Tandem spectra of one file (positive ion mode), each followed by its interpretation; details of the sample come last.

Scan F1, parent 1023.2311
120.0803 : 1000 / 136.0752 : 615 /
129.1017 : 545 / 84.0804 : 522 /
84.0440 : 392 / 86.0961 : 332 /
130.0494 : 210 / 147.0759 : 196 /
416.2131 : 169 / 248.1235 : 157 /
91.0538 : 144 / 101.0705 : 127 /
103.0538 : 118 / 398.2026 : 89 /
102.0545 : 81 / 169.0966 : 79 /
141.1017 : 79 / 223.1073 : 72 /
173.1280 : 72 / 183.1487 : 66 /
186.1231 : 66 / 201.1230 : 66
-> By mass alone: 173.1280 C8H17N2O2+, 169.0966 C8H13N2O2+, 147.0759 C5H11N2O3+, 141.1017 C7H13N2O+, 136.0752 C8H10NO+, 130.0494 C5H8NO3+, 129.1017 C6H13N2O+, 120.0803 C8H10N+, 103.0538 C8H7+, 102.0545 C4H8NO2+, 101.0705 C4H9N2O+, 91.0538 C7H7+, 86.0961 C5H12N+, 84.0804 C5H10N+, 84.0440 C4H6NO+. Possible markers: 136.0752 (tyrosine immonium), 120.0803 (phenylalanine immonium), 86.0961 (leucine or isoleucine immonium). The spectrum may be mixed. It comes off at 495 s. Energy setting: 35.

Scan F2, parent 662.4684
89.0593 : 1000 C4H9O2+ / 103.0749 : 796 C5H11O2+ /
147.1011 : 607 C7H15O3+ / 133.0855 : 337 C6H13O3+ /
101.0593 : 334 C5H9O2+ / 205.1427 : 215 C10H21O4+ /
161.1167 : 201 C8H17O3+ / 87.0436 : 154 C4H7O2+ /
249.1692 : 132 C12H25O5+ / 131.0700 : 128 C6H11O3+ /
117.0543 : 118 C5H9O3+ / 73.0281 : 91 C3H5O2+ /
191.1274 : 86 C9H19O4+ / 115.0750 : 75 C6H11O2+ /
307.2118 : 69 / 662.4684 : 68 C31H68NO13+ (precursor) /
145.0853 : 61 C7H13O3+ / 117.0910 : 56 C6H13O2+ /
177.1122 : 56 C8H17O4+ / 219.1590 : 52 C11H23O4+ /
263.1838 : 51 C13H27O5+ / 242.1899 : 50 C17H24N+
-> C31H68NO13+; most likely C31H64O13 as [M+NH4]+. No structure assigned. Class: Organooxygen compounds. (p = 0.81). It comes off at 496 s. Energy setting: 35.

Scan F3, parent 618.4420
103.0750 : 1000 C5H11O2+ / 89.0594 : 952 C4H9O2+ /
147.1011 : 567 C7H15O3+ / 205.1427 : 302 C10H21O4+ /
133.0855 : 277 C6H13O3+ / 101.0593 : 258 C5H9O2+ /
161.1167 : 220 C8H17O3+ / 87.0438 : 169 C4H7O2+ /
131.0700 : 134 C6H11O3+ / 73.0646 : 122 C4H9O+ /
117.0907 : 113 C6H13O2+ / 219.1580 : 110 C11H23O4+ /
117.0544 : 92 C5H9O3+ / 307.2106 : 92 C15H31O6+ /
263.1846 : 90 C13H27O5+ / 191.1276 : 82 C9H19O4+ /
104.1066 : 72 / 97.0642 : 59 C6H9O+ /
569.1954 : 58 / 115.0749 : 56 C6H11O2+ /
122.9711 : 55 / 569.1351 : 54
-> C29H64NO12+; most likely C29H60O12 as [M+NH4]+. No structure assigned. Class: Organooxygen compounds. (p = 0.79). It comes off at 496 s. Energy setting: 35.

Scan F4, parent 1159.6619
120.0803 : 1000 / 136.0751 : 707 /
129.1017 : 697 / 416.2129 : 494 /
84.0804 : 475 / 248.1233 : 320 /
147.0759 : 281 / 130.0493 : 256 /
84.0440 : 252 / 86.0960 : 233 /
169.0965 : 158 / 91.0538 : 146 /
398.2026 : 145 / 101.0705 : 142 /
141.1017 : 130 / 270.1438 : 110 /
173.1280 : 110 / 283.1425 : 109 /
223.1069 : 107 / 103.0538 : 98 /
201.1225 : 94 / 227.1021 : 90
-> By mass alone: 173.1280 C8H17N2O2+, 169.0965 C8H13N2O2+, 147.0759 C5H11N2O3+, 141.1017 C7H13N2O+, 136.0751 C8H10NO+, 130.0493 C5H8NO3+, 129.1017 C6H13N2O+, 120.0803 C8H10N+, 103.0538 C8H7+, 101.0705 C4H9N2O+, 91.0538 C7H7+, 86.0960 C5H12N+, 84.0804 C5H10N+, 84.0440 C4H6NO+. Possible markers: 136.0751 (tyrosine immonium), 120.0803 (phenylalanine immonium), 86.0960 (leucine or isoleucine immonium). It comes off at 496 s. Energy setting: 35.

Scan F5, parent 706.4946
89.0593 : 1000 C4H9O2+ / 147.1011 : 507 C7H15O3+ /
103.0749 : 486 C5H11O2+ / 133.0854 : 389 C6H13O3+ /
101.0593 : 277 C5H9O2+ / 161.1168 : 172 C8H17O3+ /
87.0437 : 166 C4H7O2+ / 191.1273 : 163 C9H19O4+ /
205.1430 : 148 C10H21O4+ / 249.1690 : 83 C12H25O5+ /
351.2371 : 82 C17H35O7+ / 131.0699 : 73 C6H11O3+ /
73.0281 : 73 C3H5O2+ / 706.4932 : 69 C33H72NO14+ (precursor) /
145.0855 : 61 C7H13O3+ / 263.1845 : 60 C13H27O5+ /
117.0543 : 58 C5H9O3+ / 293.1951 : 51 C14H29O6+ /
177.1120 : 48 C8H17O4+ / 235.1537 : 41 C11H23O5+ /
307.2124 : 40 / 117.0906 : 38
-> Ion formula probably C33H72NO14+. (p = 0.53). It comes off at 496 s. Energy setting: 35.

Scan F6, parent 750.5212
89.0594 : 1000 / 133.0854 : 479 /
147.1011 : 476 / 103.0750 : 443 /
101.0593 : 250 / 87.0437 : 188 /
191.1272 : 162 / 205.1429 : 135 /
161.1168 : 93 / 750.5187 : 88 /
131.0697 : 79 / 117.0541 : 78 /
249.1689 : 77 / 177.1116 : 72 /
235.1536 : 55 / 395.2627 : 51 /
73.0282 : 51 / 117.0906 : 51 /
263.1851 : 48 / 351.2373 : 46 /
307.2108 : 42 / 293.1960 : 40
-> By mass alone: 161.1168 C8H17O3+, 147.1011 C7H15O3+, 133.0854 C6H13O3+, 131.0697 C6H11O3+, 117.0906 C6H13O2+, 117.0541 C5H9O3+, 103.0750 C5H11O2+, 101.0593 C5H9O2+, 89.0594 C4H9O2+, 87.0437 C4H7O2+, 73.0282 C3H5O2+. Possible markers: 133.0854 (polyethylene glycol unit), 89.0594 (polyethylene glycol unit). It comes off at 497 s. Energy setting: 35.

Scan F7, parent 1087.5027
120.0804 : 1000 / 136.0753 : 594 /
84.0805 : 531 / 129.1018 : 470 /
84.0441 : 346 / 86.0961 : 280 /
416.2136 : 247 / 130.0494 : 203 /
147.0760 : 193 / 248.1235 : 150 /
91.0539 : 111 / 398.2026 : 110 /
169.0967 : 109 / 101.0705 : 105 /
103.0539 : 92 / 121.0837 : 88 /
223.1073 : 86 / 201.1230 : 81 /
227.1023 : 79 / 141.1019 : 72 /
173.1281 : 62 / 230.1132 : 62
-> By mass alone: 173.1281 C8H17N2O2+, 169.0967 C8H13N2O2+, 147.0760 C5H11N2O3+, 141.1019 C7H13N2O+, 136.0753 C8H10NO+, 130.0494 C5H8NO3+, 129.1018 C6H13N2O+, 120.0804 C8H10N+, 103.0539 C8H7+, 101.0705 C4H9N2O+, 91.0539 C7H7+, 86.0961 C5H12N+, 84.0805 C5H10N+, 84.0441 C4H6NO+. Possible markers: 136.0753 (tyrosine immonium), 120.0804 (phenylalanine immonium), 86.0961 (leucine or isoleucine immonium). It comes off at 497 s. Energy setting: 35.

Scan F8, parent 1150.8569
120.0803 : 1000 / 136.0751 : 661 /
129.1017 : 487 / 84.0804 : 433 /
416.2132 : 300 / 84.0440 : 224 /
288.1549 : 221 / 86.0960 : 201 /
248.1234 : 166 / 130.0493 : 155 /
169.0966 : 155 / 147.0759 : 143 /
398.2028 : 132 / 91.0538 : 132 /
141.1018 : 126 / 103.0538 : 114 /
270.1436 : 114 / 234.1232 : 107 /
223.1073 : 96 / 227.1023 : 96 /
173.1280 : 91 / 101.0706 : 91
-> By mass alone: 173.1280 C8H17N2O2+, 169.0966 C8H13N2O2+, 147.0759 C5H11N2O3+, 141.1018 C7H13N2O+, 136.0751 C8H10NO+, 130.0493 C5H8NO3+, 129.1017 C6H13N2O+, 120.0803 C8H10N+, 103.0538 C8H7+, 101.0706 C4H9N2O+, 91.0538 C7H7+, 86.0960 C5H12N+, 84.0804 C5H10N+, 84.0440 C4H6NO+. Possible markers: 136.0751 (tyrosine immonium), 120.0803 (phenylalanine immonium), 86.0960 (leucine or isoleucine immonium). It comes off at 497 s. Energy setting: 35.

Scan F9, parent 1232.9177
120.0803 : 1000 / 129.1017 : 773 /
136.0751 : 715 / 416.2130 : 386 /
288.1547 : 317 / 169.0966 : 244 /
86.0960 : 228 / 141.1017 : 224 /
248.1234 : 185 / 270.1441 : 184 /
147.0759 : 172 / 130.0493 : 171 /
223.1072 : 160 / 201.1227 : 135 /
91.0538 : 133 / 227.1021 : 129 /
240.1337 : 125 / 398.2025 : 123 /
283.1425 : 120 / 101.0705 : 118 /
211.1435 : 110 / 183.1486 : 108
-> By mass alone: 169.0966 C8H13N2O2+, 147.0759 C5H11N2O3+, 141.1017 C7H13N2O+, 136.0751 C8H10NO+, 130.0493 C5H8NO3+, 129.1017 C6H13N2O+, 120.0803 C8H10N+, 101.0705 C4H9N2O+, 91.0538 C7H7+, 86.0960 C5H12N+. Possible markers: 136.0751 (tyrosine immonium), 120.0803 (phenylalanine immonium), 86.0960 (leucine or isoleucine immonium). The spectrum may be mixed. It comes off at 497 s. Energy setting: 35.

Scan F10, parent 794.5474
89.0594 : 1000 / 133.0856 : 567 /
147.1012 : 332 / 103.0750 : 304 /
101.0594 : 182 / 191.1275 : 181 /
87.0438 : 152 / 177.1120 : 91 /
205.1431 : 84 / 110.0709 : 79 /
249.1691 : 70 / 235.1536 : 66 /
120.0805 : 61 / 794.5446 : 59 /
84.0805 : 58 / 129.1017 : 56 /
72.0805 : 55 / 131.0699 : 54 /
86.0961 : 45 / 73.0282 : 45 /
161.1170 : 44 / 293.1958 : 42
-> By mass alone: 147.1012 C7H15O3+, 133.0856 C6H13O3+, 131.0699 C6H11O3+, 129.1017 C6H13N2O+, 120.0805 C8H10N+, 110.0709 C5H8N3+, 103.0750 C5H11O2+, 101.0594 C5H9O2+, 89.0594 C4H9O2+, 87.0438 C4H7O2+, 84.0805 C5H10N+, 72.0805 C4H10N+. Possible markers: 133.0856 (polyethylene glycol unit), 89.0594 (polyethylene glycol unit). It comes off at 498 s. Energy setting: 35.

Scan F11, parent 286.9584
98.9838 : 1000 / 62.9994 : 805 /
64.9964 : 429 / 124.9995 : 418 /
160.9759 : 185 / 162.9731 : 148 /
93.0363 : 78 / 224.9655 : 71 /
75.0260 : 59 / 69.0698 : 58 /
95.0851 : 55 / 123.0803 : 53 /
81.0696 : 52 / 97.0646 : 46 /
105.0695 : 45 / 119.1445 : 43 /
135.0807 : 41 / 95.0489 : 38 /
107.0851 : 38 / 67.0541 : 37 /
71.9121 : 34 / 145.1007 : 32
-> Tentatively Tris(2-chloroethyl) phosphate, O=P(OCCCl)(OCCCl)OCCCl (C6H12Cl3O4P, [M+H]+). What was isolated is the M+2 isotope of that ion. (p = 0.52). It comes off at 499 s. Energy setting: 35.

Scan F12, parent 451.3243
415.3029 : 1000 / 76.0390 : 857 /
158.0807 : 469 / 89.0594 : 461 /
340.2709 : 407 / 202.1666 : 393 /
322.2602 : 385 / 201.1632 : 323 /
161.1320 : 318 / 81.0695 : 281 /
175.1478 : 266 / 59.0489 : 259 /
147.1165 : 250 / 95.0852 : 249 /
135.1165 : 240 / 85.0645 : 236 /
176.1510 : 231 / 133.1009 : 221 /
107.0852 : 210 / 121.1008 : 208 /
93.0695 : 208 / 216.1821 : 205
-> The ion is C26H44NO5+. Class: Steroids and steroid derivatives. What was isolated is the M+1 isotope of that ion. (p = 0.98). It comes off at 500 s. Energy setting: 35.

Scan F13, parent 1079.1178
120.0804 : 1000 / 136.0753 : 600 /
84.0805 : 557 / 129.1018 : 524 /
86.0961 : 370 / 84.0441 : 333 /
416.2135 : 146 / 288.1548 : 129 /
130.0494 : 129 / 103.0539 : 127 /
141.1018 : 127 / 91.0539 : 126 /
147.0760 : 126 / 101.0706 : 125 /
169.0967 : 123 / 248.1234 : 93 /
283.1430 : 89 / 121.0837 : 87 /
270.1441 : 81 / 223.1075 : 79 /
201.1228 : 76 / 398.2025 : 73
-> By mass alone: 169.0967 C8H13N2O2+, 147.0760 C5H11N2O3+, 141.1018 C7H13N2O+, 136.0753 C8H10NO+, 130.0494 C5H8NO3+, 129.1018 C6H13N2O+, 120.0804 C8H10N+, 103.0539 C8H7+, 101.0706 C4H9N2O+, 91.0539 C7H7+, 86.0961 C5H12N+, 84.0805 C5H10N+, 84.0441 C4H6NO+. Possible markers: 136.0753 (tyrosine immonium), 120.0804 (phenylalanine immonium), 86.0961 (leucine or isoleucine immonium). The spectrum may be mixed. It comes off at 502 s. Energy setting: 35.

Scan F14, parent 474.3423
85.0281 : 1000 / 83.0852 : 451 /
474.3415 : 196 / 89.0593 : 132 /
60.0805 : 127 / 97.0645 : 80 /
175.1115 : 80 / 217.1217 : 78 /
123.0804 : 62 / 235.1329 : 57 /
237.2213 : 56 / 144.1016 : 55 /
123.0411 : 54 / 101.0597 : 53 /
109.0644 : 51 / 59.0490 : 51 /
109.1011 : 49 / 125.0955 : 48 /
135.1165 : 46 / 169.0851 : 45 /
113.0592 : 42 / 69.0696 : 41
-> Tentative formulas, best first: C25H48NO7+ 0.85. Under C25H48NO7+: peaks explained: 237.2213 C16H29O+, 235.1329 C14H19O3+, 217.1217 C14H17O2+, 175.1115 C12H15O+, 169.0851 C9H13O3+, 144.1016 C7H14NO2+, 135.1165 C10H15+, 125.0955 C8H13O+, 123.0804 C8H11O+, 113.0592 C6H9O2+, 109.1011 C8H13+, 109.0644 C7H9O+, 101.0597 C5H9O2+, 97.0645 C6H9O+, 85.0281 C4H5O2+, 83.0852 C6H11+, 69.0696 C5H9+, 60.0805 C3H10N+, 59.0490 C3H7O+. It comes off at 503 s. Energy setting: 35.

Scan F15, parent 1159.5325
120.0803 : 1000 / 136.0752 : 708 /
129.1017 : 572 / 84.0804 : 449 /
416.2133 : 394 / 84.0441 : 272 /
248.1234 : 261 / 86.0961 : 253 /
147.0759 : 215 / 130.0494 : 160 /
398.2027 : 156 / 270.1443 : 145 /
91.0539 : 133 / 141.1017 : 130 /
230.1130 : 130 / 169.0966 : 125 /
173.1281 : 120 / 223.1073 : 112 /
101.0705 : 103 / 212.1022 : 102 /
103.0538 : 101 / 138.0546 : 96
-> By mass alone: 173.1281 C8H17N2O2+, 169.0966 C8H13N2O2+, 147.0759 C5H11N2O3+, 141.1017 C7H13N2O+, 138.0546 C7H8NO2+, 136.0752 C8H10NO+, 130.0494 C5H8NO3+, 129.1017 C6H13N2O+, 120.0803 C8H10N+, 103.0538 C8H7+, 101.0705 C4H9N2O+, 91.0539 C7H7+, 86.0961 C5H12N+, 84.0804 C5H10N+, 84.0441 C4H6NO+. Possible markers: 136.0752 (tyrosine immonium), 120.0803 (phenylalanine immonium), 86.0961 (leucine or isoleucine immonium). The spectrum may be mixed. It comes off at 504 s. Energy setting: 35.

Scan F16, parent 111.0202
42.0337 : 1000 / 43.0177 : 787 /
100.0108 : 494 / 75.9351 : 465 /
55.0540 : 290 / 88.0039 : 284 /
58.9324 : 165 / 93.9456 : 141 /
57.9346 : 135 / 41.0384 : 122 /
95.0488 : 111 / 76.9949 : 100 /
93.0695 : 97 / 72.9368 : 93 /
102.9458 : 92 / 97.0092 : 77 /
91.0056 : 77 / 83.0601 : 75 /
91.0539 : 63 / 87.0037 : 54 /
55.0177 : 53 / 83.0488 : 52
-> By mass alone: 55.0177 C3H3O+, 43.0177 C2H3O+. It comes off at 504 s. Energy setting: 35.

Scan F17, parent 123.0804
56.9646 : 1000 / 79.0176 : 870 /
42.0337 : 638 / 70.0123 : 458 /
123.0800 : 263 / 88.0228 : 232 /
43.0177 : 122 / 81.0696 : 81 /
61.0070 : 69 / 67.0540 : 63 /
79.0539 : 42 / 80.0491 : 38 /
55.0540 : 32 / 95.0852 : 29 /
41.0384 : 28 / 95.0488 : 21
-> C8H11O+; most likely C8H10O as [M+H]+. No structure assigned. Some main peaks are unassigned, so the spectrum may be mixed. It comes off at 505 s. Energy setting: 35.

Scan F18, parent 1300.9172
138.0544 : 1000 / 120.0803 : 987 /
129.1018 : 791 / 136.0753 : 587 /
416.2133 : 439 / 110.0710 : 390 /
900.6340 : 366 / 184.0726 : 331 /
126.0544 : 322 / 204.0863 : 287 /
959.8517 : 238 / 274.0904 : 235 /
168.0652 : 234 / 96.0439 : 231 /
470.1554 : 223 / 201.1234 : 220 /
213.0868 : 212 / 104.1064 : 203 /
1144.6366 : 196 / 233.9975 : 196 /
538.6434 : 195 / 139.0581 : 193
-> By mass alone: 168.0652 C8H10NO3+, 138.0544 C7H8NO2+, 136.0753 C8H10NO+, 129.1018 C6H13N2O+, 126.0544 C6H8NO2+, 120.0803 C8H10N+, 110.0710 C5H8N3+, 104.1064 C5H14NO+, 96.0439 C5H6NO+. Possible markers: 136.0753 (tyrosine immonium), 120.0803 (phenylalanine immonium), 110.0710 (histidine immonium). It comes off at 505 s. Energy setting: 35.

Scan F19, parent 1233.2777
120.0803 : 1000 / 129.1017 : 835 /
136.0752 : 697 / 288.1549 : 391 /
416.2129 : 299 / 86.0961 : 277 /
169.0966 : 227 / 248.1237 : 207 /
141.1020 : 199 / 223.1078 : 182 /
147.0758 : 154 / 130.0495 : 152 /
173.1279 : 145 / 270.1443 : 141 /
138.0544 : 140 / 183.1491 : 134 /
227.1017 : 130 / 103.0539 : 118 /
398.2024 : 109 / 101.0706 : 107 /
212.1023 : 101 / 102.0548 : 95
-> By mass alone: 173.1279 C8H17N2O2+, 169.0966 C8H13N2O2+, 147.0758 C5H11N2O3+, 141.1020 C7H13N2O+, 138.0544 C7H8NO2+, 136.0752 C8H10NO+, 130.0495 C5H8NO3+, 129.1017 C6H13N2O+, 120.0803 C8H10N+, 103.0539 C8H7+, 102.0548 C4H8NO2+, 101.0706 C4H9N2O+, 86.0961 C5H12N+. Possible markers: 136.0752 (tyrosine immonium), 120.0803 (phenylalanine immonium), 86.0961 (leucine or isoleucine immonium). It comes off at 506 s. Energy setting: 35.

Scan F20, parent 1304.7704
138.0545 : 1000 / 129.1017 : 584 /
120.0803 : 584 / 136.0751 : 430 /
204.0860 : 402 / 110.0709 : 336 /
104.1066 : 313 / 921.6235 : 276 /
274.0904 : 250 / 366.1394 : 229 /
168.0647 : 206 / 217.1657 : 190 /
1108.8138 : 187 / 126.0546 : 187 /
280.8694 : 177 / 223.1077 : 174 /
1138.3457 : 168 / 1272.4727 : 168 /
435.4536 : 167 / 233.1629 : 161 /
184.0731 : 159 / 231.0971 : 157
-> By mass alone: 168.0647 C8H10NO3+, 138.0545 C7H8NO2+, 136.0751 C8H10NO+, 129.1017 C6H13N2O+, 126.0546 C6H8NO2+, 120.0803 C8H10N+, 110.0709 C5H8N3+, 104.1066 C5H14NO+. Possible markers: 136.0751 (tyrosine immonium), 120.0803 (phenylalanine immonium), 110.0709 (histidine immonium). It comes off at 507 s. Energy setting: 35.

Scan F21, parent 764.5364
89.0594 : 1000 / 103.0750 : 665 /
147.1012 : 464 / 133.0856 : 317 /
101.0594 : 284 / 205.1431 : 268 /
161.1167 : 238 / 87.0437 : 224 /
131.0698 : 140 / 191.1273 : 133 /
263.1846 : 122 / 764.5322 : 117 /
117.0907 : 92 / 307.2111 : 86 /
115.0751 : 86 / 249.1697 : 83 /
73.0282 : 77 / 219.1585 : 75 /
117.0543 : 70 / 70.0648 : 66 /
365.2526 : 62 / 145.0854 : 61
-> By mass alone: 161.1167 C8H17O3+, 147.1012 C7H15O3+, 145.0854 C7H13O3+, 133.0856 C6H13O3+, 131.0698 C6H11O3+, 117.0907 C6H13O2+, 117.0543 C5H9O3+, 115.0751 C6H11O2+, 103.0750 C5H11O2+, 101.0594 C5H9O2+, 89.0594 C4H9O2+, 87.0437 C4H7O2+, 73.0282 C3H5O2+, 70.0648 C4H8N+. Possible markers: 133.0856 (polyethylene glycol unit), 89.0594 (polyethylene glycol unit). It comes off at 509 s. Energy setting: 35.

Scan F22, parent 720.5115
89.0594 : 1000 C4H9O2+ / 103.0750 : 901 C5H11O2+ /
147.1012 : 573 C7H15O3+ / 101.0594 : 384 C5H9O2+ /
133.0855 : 313 C6H13O3+ / 205.1431 : 281 C10H21O4+ /
161.1168 : 260 C8H17O3+ / 87.0437 : 205 C4H7O2+ /
117.0543 : 145 C5H9O3+ / 219.1590 : 143 C11H23O4+ /
191.1273 : 128 C9H19O4+ / 131.0699 : 116 C6H11O3+ /
720.5098 : 113 C34H74NO14+ (precursor) / 117.0906 : 112 C6H13O2+ /
249.1696 : 111 C12H25O5+ / 115.0751 : 86 C6H11O2+ /
73.0281 : 86 C3H5O2+ / 73.0645 : 85 C4H9O+ /
84.0807 : 77 / 263.1850 : 76 C13H27O5+ /
120.0804 : 66 / 409.2788 : 65
-> Ion formula probably C34H74NO14+. (p = 0.68). It comes off at 510 s. Energy setting: 35.

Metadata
Sample origin: Homo sapiens
Mass spectrometer: Thermo Orbitrap Fusion Lumos Tribrid
Treatment: CD19 CAR T cell therapy
Material: bone marrow serum
Time: day 28 after CAR T infusion
Method: reversed-phase positive
Clinical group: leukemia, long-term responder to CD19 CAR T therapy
Sample: sample source: Bone marrow serum
Study: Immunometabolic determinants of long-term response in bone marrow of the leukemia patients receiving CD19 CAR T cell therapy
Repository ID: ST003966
